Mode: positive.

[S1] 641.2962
over 50%:
227.1321 453.1863 [C21H34KO8+] 641.2938 [C30H50KO12+ precursor]
15 to 50%:
263.0830 454.1880 471.1977 [C21H36KO9+]
up to 15%:
155.0300 189.1161 228.1355 245.0727 [C16H14K+] 264.0891 281.0873 [C10H17O9+] 283.0885 [C19H16K+] 301.1000 337.1107 407.0634 [C13H20KO12+] 415.1611 [C19H27O10+] 472.2001
Interpretation: Tentative composition C30H50KO12+. RT = 350 s

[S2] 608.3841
over 50%:
133.0887 166.0940 177.1157 247.2085 [C17H27O+] 451.2434
15 to 50%:
85.1036 89.0602 [C4H9O2+] 121.0690 144.0812 147.0837 165.0933 188.1062 [C12H14NO+] 221.1388 [C10H21O5+] 291.2332 [C19H31O2+] 337.1092 407.2063 495.2756 [C23H43O11+] 605.4412
Interpretation: Tentative composition C26H58NO14+. Class: Organooxygen compounds. A better scan would help confirm this. Confidence 0.76. RT = 413 s

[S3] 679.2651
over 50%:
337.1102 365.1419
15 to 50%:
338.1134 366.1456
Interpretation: Candidate ion formulas, none certain: C33H43O15+ 0.17. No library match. RT = 396 s

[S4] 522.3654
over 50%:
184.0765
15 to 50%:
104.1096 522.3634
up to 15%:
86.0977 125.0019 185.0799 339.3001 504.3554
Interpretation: No formula scored well. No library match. RT = 402 s

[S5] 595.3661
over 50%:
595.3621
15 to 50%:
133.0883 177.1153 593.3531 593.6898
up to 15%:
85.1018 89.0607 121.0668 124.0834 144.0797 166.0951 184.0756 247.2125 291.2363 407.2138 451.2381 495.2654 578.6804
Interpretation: Small ions: 89.0607 C4H9O2+, 85.1018 C6H13+. No formula scored well. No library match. RT = 414 s

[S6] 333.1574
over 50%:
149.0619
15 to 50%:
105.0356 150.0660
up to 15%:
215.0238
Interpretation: Candidate ion formulas, none certain: C14H26N2O5P+ 0.26. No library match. RT = 355 s

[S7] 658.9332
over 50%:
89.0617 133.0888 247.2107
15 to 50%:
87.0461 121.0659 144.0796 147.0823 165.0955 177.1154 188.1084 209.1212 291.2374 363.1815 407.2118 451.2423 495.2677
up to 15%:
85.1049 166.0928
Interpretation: Small ions: 89.0617 C4H9O2+, 87.0461 C4H7O2+. No formula scored well. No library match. RT = 420 s

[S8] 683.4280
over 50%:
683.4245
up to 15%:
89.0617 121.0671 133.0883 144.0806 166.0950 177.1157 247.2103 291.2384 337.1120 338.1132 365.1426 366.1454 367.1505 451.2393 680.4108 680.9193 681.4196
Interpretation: Small ions: 89.0617 C4H9O2+. No formula scored well. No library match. RT = 419 s

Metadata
Source: Homo sapiens
Acquired on: maXis
Preparation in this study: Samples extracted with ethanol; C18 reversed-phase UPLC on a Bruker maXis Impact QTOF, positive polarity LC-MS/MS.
Method: C18 RP-UPLC maXis Impact positive mode
Material: feces
Clinical group: healthy late preterm infant
